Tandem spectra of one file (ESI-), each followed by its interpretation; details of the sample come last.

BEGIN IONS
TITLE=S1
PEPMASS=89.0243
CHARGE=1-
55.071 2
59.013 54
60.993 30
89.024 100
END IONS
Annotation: Best ion formula, uncertain: C3H5O3-. (p = 0.76). Elutes at 36.8 min.
Peak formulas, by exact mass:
- m/z 59.013 C2H3O2-
- m/z 60.993 CHO3-
- m/z 89.024 C3H5O3- (precursor)

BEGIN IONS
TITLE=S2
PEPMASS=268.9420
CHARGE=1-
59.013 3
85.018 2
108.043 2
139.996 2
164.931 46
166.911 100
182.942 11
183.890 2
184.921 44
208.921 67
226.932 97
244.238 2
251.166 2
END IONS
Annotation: Likely inorganic or metal-containing ion. (p = 0.80). Elutes at 36.9 min.

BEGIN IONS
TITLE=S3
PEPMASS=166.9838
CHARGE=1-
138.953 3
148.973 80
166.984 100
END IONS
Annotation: Reads as iron adduct ion (FeC3H11O2S-). This scan alone may not settle the call. (p = 0.80). Elutes at 36.7 min.

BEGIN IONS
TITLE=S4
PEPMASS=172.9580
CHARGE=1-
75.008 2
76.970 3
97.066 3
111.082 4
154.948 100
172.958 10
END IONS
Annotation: Likely inorganic or metal-containing ion. (p = 0.80). Elutes at 36.9 min.

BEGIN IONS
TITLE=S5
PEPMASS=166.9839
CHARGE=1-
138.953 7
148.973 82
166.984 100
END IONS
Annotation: Reads as iron adduct ion (FeC3H11O2S-). This scan alone may not settle the call. (p = 0.80). Elutes at 36.8 min.

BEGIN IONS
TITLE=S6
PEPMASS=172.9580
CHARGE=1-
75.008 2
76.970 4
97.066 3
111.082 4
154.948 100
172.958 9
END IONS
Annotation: Likely inorganic or metal-containing ion. (p = 0.80). Elutes at 36.5 min.

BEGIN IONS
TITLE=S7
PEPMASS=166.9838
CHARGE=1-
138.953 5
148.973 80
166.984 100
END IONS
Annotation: Likely inorganic or metal-containing ion. (p = 0.65). Elutes at 36.3 min.

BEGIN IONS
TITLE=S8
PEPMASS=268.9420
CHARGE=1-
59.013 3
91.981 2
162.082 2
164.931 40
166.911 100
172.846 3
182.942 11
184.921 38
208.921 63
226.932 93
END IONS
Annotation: Likely inorganic or metal-containing ion. (p = 0.80). Elutes at 36.3 min.

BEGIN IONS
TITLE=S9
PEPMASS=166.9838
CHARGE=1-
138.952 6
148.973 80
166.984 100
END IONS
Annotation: Likely inorganic or metal-containing ion. (p = 0.65). Elutes at 36.4 min.

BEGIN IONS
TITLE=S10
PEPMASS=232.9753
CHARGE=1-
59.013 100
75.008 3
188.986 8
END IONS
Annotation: Fragments with one fitting formula: 59.013 C2H3O2-. Tentative formulas, best first: C7H5O7S-, score 0.59. The first would be C7H6O7S as [M-H]-. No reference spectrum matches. Elutes at 36.5 min.

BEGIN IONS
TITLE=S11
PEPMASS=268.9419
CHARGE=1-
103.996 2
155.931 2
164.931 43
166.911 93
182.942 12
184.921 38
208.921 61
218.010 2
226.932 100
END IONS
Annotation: Likely inorganic or metal-containing ion. (p = 0.80). Elutes at 36.5 min.

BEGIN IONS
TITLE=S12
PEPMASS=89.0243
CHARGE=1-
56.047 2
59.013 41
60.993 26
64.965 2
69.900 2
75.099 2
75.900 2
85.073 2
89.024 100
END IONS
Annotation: C3H5O3-; most likely C3H6O3 as [M-H]-. No structure assigned. (p = 0.88). Elutes at 36.4 min.
Peak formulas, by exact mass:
- m/z 59.013 C2H3O2-
- m/z 60.993 CHO3-
- m/z 89.024 C3H5O3- (precursor)
Candidates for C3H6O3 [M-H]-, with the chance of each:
- 3-hydroxypropionic acid, O=C(O)CCO, p=0.49
- Dihydroxyacetone, O=C(CO)CO, p=0.14
- oxetane-2,2-diol, OC1(O)CCO1, p=0.03
- other, p=0.34

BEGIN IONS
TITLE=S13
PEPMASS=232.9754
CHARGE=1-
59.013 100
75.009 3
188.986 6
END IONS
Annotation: Fragments with one fitting formula: 59.013 C2H3O2-. Tentative formulas, best first: C7H5O7S-, score 0.59. The first would be C7H6O7S as [M-H]-. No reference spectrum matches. Elutes at 36.9 min.

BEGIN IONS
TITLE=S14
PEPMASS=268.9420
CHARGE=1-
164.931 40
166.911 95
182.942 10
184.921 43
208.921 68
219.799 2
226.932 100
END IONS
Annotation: Likely inorganic or metal-containing ion. (p = 0.80). Elutes at 36.7 min.

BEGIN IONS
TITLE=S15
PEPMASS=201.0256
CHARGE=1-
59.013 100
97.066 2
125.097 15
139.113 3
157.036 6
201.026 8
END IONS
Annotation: Formula: undetermined. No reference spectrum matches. Elutes at 36.8 min.

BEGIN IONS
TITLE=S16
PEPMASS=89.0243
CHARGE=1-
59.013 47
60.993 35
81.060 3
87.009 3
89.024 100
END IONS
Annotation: C3H5O3-; most likely C3H6O3 as [M-H]-. No structure assigned. (p = 0.88). Elutes at 36.6 min.
Peak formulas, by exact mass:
- m/z 59.013 C2H3O2-
- m/z 60.993 CHO3-
- m/z 89.024 C3H5O3- (precursor)
Candidates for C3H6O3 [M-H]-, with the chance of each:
- 3-hydroxypropionic acid, O=C(O)CCO, p=0.49
- Dihydroxyacetone, O=C(CO)CO, p=0.14
- oxetane-2,2-diol, OC1(O)CCO1, p=0.03
- other, p=0.34

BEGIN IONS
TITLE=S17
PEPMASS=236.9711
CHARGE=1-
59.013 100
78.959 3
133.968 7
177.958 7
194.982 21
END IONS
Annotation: Fragments with one fitting formula: 59.013 C2H3O2-. Tentative formulas, best first: C6H5O8S-, score 0.83. The first would be C6H6O8S as [M-H]-. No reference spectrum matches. Elutes at 36.6 min.

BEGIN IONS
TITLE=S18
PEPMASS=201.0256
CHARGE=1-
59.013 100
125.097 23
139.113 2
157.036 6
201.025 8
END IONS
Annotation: Formula: undetermined. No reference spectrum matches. Elutes at 36.4 min.

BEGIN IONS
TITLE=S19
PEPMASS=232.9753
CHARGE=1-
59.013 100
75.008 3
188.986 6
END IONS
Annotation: Fragments with one fitting formula: 59.013 C2H3O2-. Tentative formulas, best first: C7H5O7S-, score 0.29. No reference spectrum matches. Elutes at 36.7 min.

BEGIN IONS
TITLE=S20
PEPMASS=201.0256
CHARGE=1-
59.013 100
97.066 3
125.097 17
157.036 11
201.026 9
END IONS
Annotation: Neutral losses: CO2 to 157.036. Tentative formulas, best first: C5H13O4S2-, score 0.10. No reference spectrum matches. Elutes at 36.5 min.

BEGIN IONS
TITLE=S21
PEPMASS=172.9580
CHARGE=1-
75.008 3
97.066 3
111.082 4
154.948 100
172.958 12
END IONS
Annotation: Likely inorganic or metal-containing ion. (p = 0.80). Elutes at 36.4 min.

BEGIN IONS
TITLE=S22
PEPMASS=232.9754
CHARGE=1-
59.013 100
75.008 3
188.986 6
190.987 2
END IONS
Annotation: Fragments with one fitting formula: 59.013 C2H3O2-. Tentative formulas, best first: C7H5O7S-, score 0.24. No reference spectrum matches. Elutes at 36.4 min.

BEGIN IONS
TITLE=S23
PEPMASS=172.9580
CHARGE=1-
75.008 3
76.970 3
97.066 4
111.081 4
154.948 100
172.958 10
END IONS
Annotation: Likely inorganic or metal-containing ion. (p = 0.80). Elutes at 36.8 min.

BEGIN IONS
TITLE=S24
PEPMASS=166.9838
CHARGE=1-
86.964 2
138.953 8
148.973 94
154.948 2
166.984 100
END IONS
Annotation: Reads as iron adduct ion (FeC3H11O2S-). This scan alone may not settle the call. (p = 0.80). Elutes at 36.6 min.

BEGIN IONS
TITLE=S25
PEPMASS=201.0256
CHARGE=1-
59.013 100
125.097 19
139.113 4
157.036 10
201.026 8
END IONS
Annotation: Formula: undetermined. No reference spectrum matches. Elutes at 36.7 min.

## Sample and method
Organism or sample type: Mus musculus
MS platform: Thermo Exactive Plus Orbitrap
Study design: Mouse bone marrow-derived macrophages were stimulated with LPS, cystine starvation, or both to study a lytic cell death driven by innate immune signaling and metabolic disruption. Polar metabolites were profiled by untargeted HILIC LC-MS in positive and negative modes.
Sample metadata: time: 9 h; method: HILIC, negative mode; treatment: LPS; genotype: wild type; material: bone marrow-derived macrophages
Title: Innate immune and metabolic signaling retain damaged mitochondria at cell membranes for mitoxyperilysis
